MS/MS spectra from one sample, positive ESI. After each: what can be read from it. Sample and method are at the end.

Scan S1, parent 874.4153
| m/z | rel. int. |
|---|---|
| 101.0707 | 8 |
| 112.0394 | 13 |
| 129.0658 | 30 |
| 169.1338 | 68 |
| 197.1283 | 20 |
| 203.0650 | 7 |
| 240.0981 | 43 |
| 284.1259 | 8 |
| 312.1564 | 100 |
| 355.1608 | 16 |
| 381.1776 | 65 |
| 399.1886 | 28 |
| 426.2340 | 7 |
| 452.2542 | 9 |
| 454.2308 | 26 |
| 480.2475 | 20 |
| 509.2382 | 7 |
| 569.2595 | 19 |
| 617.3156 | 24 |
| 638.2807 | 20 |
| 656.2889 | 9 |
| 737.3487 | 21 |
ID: Low-mass fragments fit 169.1338 C9H17N2O+, 129.0658 C5H9N2O2+, 112.0394 C5H6NO2+, 101.0707 C4H9N2O+. RT 186 s.

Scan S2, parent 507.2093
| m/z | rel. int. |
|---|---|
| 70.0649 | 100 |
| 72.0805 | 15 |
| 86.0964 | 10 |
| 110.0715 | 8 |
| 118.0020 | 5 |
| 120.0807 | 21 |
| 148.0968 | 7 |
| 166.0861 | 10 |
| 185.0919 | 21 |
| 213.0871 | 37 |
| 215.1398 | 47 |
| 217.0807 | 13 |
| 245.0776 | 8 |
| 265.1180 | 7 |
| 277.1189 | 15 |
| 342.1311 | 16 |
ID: Tentative composition C23H31N4O9+. (p = 0.79). RT 187 s.
Assigned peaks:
70.0649: C4H8N+
72.0805: C4H10N+
86.0964: C5H12N+
110.0715: C5H8N3+
120.0807: C8H10N+
148.0968: C6H14NO3+
166.0861: C9H12NO2+
185.0919: C8H13N2O3+
213.0871: C9H13N2O4+
217.0807: C8H13N2O5+
265.1180: C13H17N2O4+
Chance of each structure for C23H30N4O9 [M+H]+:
5% O=C(O)CCC(NC(=O)C(CC(=O)O)NC(=O)C1CCCN1)C(=O)NC(Cc1ccccc1)C(=O)O (in silico)
5% NC(CCC(=O)O)C(=O)N1CCCC1C(=O)NC(CC(=O)O)C(=O)NC(Cc1ccccc1)C(=O)O (in silico)
90% something else

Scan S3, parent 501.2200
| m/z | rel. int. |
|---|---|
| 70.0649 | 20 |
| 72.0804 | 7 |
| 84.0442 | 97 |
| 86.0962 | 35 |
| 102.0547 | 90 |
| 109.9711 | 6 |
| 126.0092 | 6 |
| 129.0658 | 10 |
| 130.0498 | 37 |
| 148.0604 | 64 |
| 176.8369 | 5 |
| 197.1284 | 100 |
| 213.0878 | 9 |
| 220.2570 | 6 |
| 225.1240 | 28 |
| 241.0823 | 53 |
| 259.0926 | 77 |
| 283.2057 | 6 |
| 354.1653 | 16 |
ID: Ion C21H33N4O10+, likely [M+H]+ of C21H32N4O10; structure open. (p = 0.87). RT 190 s.
Assigned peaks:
70.0649: C4H8N+
72.0804: C4H10N+
84.0442: C4H6NO+
86.0962: C5H12N+
102.0547: C4H8NO2+
129.0658: C5H9N2O2+
130.0498: C5H8NO3+
148.0604: C5H10NO4+
197.1284: C10H17N2O2+
225.1240: C11H17N2O3+
241.0823: C10H13N2O5+
259.0926: C10H15N2O6+
354.1653: C16H24N3O6+
Chance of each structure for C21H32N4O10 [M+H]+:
13% CC(C)CC(NC(=O)C1CCC(=O)N1)C(=O)NC(CCC(=O)O)C(=O)NC(CCC(=O)O)C(=O)O (in silico)
5% CCC(C)C(NC(=O)C1CCC(=O)N1)C(=O)NC(CCC(=O)O)C(=O)NC(CCC(=O)O)C(=O)O (in silico)
82% something else

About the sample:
Species: Amycolatopsis japonicum
MS platform: Orbitrap ID-X
Preparation in this study: Agar plate cultures sampled spatially; non-targeted LC-MS/MS on Orbitrap ID-X.
Setting: agar plate
Genotype: EDDS gene deletion mutant
Study: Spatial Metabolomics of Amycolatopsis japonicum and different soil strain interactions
